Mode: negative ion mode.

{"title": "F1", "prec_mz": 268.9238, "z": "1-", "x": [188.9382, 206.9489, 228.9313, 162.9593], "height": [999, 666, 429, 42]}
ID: Likely inorganic or metal-containing ion. Retention 15.0 min. Collision energy 35.

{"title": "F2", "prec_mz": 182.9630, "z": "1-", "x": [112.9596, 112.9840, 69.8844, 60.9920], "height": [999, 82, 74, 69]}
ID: Likely inorganic or metal-containing ion. Retention 15.8 min. Collision energy 35.

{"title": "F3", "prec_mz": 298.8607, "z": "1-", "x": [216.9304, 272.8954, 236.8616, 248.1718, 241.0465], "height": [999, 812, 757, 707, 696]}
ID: Likely inorganic or metal-containing ion. Retention 16.1 min. Collision energy 35.

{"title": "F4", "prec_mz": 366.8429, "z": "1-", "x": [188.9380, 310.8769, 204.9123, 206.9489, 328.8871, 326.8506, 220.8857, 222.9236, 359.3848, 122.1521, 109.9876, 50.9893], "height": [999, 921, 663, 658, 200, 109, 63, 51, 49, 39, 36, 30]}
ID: Likely inorganic or metal-containing ion. Retention 16.4 min. Collision energy 35.

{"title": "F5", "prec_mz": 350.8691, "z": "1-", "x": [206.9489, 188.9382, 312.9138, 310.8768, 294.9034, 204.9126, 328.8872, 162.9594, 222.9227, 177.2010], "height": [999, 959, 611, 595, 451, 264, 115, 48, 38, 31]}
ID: Likely inorganic or metal-containing ion. Retention 16.4 min. Collision energy 35.

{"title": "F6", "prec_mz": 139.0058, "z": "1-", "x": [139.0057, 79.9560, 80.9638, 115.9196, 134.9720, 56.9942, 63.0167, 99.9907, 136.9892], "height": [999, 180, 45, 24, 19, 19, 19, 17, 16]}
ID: Likely inorganic or metal-containing ion. Retention 20.3 min. Collision energy 35.

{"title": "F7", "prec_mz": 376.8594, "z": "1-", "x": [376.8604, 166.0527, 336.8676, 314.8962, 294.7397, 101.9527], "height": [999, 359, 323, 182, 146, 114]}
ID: Likely inorganic or metal-containing ion. Retention 21.3 min. Collision energy 35.

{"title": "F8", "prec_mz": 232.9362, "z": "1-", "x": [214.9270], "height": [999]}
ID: Likely inorganic or metal-containing ion. Retention 21.4 min. Collision energy 35.

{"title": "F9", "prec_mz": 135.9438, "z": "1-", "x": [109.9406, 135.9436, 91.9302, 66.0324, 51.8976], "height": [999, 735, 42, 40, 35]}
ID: Likely inorganic or metal-containing ion. Retention 21.4 min. Collision energy 35.

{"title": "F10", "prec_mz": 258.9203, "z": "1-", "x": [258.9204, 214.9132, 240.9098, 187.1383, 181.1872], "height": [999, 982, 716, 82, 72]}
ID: Likely inorganic or metal-containing ion. Retention 23.2 min. Collision energy 35.

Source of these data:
Organism: Mus musculus
MS platform: Thermo Q Exactive Orbitrap
Preparation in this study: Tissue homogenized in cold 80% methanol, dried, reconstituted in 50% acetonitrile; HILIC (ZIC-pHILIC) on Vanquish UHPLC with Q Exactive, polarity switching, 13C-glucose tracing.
Sample metadata: material: placenta; genotype: wild type; method: HILIC, polarity switching, 13C-glucose tracing; chromatography: HILIC; SeQuant ZIC-HILIC (150 x 2.1mm,5um)
Study: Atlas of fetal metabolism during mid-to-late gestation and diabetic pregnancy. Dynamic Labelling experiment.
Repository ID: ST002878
